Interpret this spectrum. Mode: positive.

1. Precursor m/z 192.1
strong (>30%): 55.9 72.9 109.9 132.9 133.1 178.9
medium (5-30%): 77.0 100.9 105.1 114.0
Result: Likely inorganic or metal-containing ion. A better scan would help confirm this. RT = 210 s

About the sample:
MS platform: ABI Sciex 5600 TripleTOF
Preparation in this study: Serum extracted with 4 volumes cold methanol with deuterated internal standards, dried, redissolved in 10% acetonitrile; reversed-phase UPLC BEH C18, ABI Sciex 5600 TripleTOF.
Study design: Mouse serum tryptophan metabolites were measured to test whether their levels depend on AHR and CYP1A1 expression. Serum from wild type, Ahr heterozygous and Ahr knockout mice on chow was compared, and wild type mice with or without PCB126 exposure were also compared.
This injection: run type: standard; material: Blood (serum); chromatography: Reversed phase; ACQUITY UPLC BEH C18 (100 x 2.1mm,1.7um)
Dataset: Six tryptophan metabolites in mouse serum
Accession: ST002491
